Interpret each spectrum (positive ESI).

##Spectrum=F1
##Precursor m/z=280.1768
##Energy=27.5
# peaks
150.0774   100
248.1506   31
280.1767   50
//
Tentative composition C13H22N5O2+.
Assigned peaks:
280.1767: C13H22N5O2+ precursor
248.1506: C12H18N5O+ loss of CH4O
150.0774: C6H8N5+

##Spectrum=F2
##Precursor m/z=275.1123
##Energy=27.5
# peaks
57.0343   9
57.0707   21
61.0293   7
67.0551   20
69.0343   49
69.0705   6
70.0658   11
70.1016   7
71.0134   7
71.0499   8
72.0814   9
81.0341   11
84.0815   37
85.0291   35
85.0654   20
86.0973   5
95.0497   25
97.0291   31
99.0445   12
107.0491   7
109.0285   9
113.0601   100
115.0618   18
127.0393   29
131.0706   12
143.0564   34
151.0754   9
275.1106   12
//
Mass differences fit C6H10O5 to 113.0601, C6H12O6 to 95.0497. Low-mass fragments fit 131.0706 C6H11O3+, 127.0393 C6H7O3+, 113.0601 C6H9O2+, 109.0285 C6H5O2+, 107.0491 C7H7O+, 99.0445 C5H7O2+, 97.0291 C5H5O2+, 95.0497 C6H7O+, 85.0654 C5H9O+, 85.0291 C4H5O2+, 84.0815 C5H10N+, 81.0341 C5H5O+, 72.0814 C4H10N+, 71.0134 C3H3O2+, 70.0658 C4H8N+, 69.0705 C5H9+.

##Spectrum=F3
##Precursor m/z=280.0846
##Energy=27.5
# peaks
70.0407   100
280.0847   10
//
Likely formula C13H14ClN3O2 ([M+H]+, ion C13H15ClN3O2+).

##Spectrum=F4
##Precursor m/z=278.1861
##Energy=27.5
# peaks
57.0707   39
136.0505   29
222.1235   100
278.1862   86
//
Likely formula C15H23N3O2 ([M+H]+, ion C15H24N3O2+).
Assigned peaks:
278.1862: C15H24N3O2+ precursor
222.1235: C11H16N3O2+ loss of C4H8
136.0505: C6H6N3O+
57.0707: C4H9+

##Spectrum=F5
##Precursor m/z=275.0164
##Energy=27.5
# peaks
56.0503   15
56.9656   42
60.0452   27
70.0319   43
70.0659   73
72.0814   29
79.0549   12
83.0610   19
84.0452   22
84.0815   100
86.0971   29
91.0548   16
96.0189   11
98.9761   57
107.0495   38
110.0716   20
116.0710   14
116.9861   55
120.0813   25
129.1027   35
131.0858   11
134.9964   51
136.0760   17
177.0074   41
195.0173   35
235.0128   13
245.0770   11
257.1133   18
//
Low-mass fragments fit 110.0716 C5H8N3+, 107.0495 C7H7O+, 91.0548 C7H7+, 83.0610 C4H7N2+, 72.0814 C4H10N+.

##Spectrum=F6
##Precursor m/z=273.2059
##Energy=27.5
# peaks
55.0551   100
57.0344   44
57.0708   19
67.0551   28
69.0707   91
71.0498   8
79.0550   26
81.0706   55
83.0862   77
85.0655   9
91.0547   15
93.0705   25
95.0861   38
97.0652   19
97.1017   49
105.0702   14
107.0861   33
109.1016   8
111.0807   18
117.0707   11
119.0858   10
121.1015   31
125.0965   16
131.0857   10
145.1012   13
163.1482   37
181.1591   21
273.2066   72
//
Probably MG 12:0;O, C15H30O5, as [M+H-H2O]+.
Assigned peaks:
273.2066: C15H29O4+ precursor
181.1591: C12H21O+ loss of C3H8O3
163.1482: C12H19+
145.1012: C11H13+
131.0857: C10H11+
125.0965: C8H13O+
121.1015: C9H13+
119.0858: C9H11+
117.0707: C9H9+
111.0807: C7H11O+
109.1016: C8H13+
107.0861: C8H11+
105.0702: C8H9+
97.1017: C7H13+
97.0652: C6H9O+
95.0861: C7H11+
93.0705: C7H9+
91.0547: C7H7+
85.0655: C5H9O+
83.0862: C6H11+
81.0706: C6H9+
79.0550: C6H7+
71.0498: C4H7O+
69.0707: C5H9+
67.0551: C5H7+
57.0708: C4H9+
57.0344: C3H5O+
55.0551: C4H7+

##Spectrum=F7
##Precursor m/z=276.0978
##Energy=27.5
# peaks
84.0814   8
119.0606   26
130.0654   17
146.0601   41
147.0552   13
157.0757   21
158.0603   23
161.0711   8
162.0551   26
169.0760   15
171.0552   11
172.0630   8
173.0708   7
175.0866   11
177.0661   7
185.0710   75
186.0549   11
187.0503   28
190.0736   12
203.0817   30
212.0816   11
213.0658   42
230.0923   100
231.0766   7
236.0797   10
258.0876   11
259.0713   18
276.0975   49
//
Likely formula C13H13N3O4 ([M+H]+, ion C13H14N3O4+).
Assigned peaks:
276.0975: C13H14N3O4+ precursor
259.0713: C13H11N2O4+ loss of NH3
258.0876: C13H12N3O3+ loss of H2O
236.0797: C11H12N2O4+•
231.0766: C12H11N2O3+ loss of CH3NO
230.0923: C12H12N3O2+ loss of CH2O2
213.0658: C12H9N2O2+ loss of CH5NO2
212.0816: C12H10N3O+ loss of CH2O2 + H2O
203.0817: C11H11N2O2+ loss of C2H3NO2
190.0736: C10H10N2O2+•
187.0503: C10H7N2O2+ loss of C3H7NO2
186.0549: C11H8NO2+ loss of C2H6N2O2
185.0710: C11H9N2O+ loss of C2H5NO3
177.0661: C9H9N2O2+ loss of C4H5NO2
175.0866: C10H11N2O+
173.0708: C10H9N2O+
171.0552: C10H7N2O+
169.0760: C11H9N2+
162.0551: C9H8NO2+
161.0711: C9H9N2O+
158.0603: C10H8NO+
157.0757: C10H9N2+
147.0552: C8H7N2O+
146.0601: C9H8NO+
130.0654: C9H8N+
119.0606: C7H7N2+
84.0814: C5H10N+

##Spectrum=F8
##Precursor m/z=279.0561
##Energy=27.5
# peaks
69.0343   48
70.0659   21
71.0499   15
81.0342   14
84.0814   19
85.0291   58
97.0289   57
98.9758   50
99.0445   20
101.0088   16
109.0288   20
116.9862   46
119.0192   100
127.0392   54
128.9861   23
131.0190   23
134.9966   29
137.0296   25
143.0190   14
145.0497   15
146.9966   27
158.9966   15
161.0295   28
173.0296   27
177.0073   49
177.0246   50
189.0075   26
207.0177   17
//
No annotation.

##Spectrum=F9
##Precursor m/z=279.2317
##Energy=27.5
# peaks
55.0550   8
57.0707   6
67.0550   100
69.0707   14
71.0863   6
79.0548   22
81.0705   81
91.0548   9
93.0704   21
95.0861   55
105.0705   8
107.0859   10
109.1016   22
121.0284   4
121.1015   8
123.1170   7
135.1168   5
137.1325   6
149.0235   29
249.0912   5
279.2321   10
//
A weak lead: FA 18:2;O, C18H32O3, [M+H-H2O]+.
Assigned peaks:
279.2321: C18H31O2+ precursor
137.1325: C10H17+
135.1168: C10H15+
123.1170: C9H15+
121.1015: C9H13+
109.1016: C8H13+
107.0859: C8H11+
105.0705: C8H9+
95.0861: C7H11+
93.0704: C7H9+
91.0548: C7H7+
81.0705: C6H9+
79.0548: C6H7+
71.0863: C5H11+
69.0707: C5H9+
67.0550: C5H7+
57.0707: C4H9+
55.0550: C4H7+

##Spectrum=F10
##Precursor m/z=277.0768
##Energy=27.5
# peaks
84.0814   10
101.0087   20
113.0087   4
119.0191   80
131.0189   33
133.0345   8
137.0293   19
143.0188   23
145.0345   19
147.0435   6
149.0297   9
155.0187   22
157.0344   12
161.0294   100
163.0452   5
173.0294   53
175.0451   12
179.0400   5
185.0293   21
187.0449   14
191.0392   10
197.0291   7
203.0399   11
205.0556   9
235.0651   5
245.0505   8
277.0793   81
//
Mass differences fit C5H8O4 to 145.0345, C6H10O4 to 131.0189. Low-mass fragments fit 84.0814 C5H10N+.

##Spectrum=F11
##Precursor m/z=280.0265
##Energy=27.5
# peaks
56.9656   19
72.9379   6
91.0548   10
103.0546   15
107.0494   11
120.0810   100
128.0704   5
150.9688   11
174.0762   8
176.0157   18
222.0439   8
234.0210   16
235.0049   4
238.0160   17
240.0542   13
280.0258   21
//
Probably not a sample metabolite as such: iron adduct ion, FeC11H14NO4+.

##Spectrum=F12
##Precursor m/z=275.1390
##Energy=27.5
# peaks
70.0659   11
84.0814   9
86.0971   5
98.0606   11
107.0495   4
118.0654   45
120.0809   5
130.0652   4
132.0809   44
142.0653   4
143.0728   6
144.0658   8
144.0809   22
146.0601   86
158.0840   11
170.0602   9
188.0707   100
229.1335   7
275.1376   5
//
[M+H]+ of C15H18N2O3; a weak lead is 3-(1H-indol-3-yl)-2-(2-methylpropanamido)propanoic acid, CC(C)C(=O)NC(Cc1c[nH]c2ccccc12)C(=O)O or something close to it.
Assigned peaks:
275.1376: C15H19N2O3+ precursor
229.1335: C14H17N2O+ loss of CH2O2
188.0707: C11H10NO2+ loss of C4H9NO
170.0602: C11H8NO+
158.0840: C10H10N2+•
146.0601: C9H8NO+
144.0809: C10H10N+
144.0658: C6H10NO3+
142.0653: C10H8N+
132.0809: C9H10N+
130.0652: C9H8N+
120.0809: C8H10N+
118.0654: C8H8N+
107.0495: C7H7O+
98.0606: C5H8NO+
86.0971: C5H12N+
84.0814: C5H10N+
70.0659: C4H8N+

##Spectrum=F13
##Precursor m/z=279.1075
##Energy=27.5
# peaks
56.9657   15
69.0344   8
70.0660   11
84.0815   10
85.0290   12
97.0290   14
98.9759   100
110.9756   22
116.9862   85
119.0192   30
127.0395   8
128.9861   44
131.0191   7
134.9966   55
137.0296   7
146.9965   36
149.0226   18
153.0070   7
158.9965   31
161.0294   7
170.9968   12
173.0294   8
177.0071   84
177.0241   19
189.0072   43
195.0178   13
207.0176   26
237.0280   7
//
Low-mass fragments fit 127.0395 C6H7O3+, 97.0290 C5H5O2+, 85.0290 C4H5O2+, 84.0815 C5H10N+.

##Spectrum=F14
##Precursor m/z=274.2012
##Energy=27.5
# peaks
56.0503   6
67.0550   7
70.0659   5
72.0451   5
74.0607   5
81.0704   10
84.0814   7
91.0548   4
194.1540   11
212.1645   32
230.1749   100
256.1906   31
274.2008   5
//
Likely formula C14H27NO4 ([M+H]+, ion C14H28NO4+).
Assigned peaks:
274.2008: C14H28NO4+ precursor
256.1906: C14H26NO3+ loss of H2O
230.1749: C12H24NO3+ loss of C2H4O
212.1645: C12H22NO2+ loss of C2H6O2
194.1540: C12H20NO+ loss of C2H8O3
91.0548: C7H7+
84.0814: C5H10N+
81.0704: C6H9+
74.0607: C3H8NO+
72.0451: C3H6NO+
70.0659: C4H8N+
67.0550: C5H7+
56.0503: C3H6N+

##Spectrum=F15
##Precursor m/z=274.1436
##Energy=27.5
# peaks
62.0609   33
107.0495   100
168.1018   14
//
Likely formula C16H19NO3 ([M+H]+, ion C16H20NO3+).
Assigned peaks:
168.1018: C9H14NO2+
107.0495: C7H7O+
62.0609: C2H8NO+

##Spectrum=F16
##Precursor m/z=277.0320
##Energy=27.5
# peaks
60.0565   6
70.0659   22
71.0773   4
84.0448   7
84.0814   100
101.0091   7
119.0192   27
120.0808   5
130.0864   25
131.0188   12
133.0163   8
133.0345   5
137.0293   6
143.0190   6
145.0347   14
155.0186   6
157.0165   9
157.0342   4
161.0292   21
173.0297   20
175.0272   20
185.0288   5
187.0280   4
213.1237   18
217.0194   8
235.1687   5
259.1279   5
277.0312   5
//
Low-mass fragments fit 84.0448 C4H6NO+.

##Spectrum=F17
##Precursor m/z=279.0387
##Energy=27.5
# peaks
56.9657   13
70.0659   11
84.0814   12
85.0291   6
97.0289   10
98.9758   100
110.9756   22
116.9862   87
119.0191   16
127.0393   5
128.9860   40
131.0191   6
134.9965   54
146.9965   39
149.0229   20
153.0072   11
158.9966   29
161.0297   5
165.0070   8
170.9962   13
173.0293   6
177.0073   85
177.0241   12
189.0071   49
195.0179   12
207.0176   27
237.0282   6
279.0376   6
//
Probably not a sample metabolite as such: calcium adduct ion, CaC8H15O8+.

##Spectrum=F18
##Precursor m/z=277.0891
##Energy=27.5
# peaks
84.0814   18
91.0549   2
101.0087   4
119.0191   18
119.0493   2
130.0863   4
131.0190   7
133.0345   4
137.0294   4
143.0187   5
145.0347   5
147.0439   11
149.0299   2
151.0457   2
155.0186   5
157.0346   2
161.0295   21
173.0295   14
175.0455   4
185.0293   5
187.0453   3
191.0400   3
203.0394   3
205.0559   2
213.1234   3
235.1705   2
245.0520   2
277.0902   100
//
Low-mass fragments fit 130.0863 C6H12NO2+, 91.0549 C7H7+.

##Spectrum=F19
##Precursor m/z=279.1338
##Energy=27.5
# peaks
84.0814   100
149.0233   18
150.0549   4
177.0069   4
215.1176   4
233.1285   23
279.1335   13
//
Likely formula C14H18N2O4 ([M+H]+, ion C14H19N2O4+).
Assigned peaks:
279.1335: C14H19N2O4+ precursor
233.1285: C13H17N2O2+ loss of CH2O2
215.1176: C13H15N2O+ loss of CH2O2 + H2O
150.0549: C8H8NO2+
149.0233: C8H5O3+
84.0814: C5H10N+

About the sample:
Study organism: Cucurbita moschata
Acquired on: Q Exactive
Data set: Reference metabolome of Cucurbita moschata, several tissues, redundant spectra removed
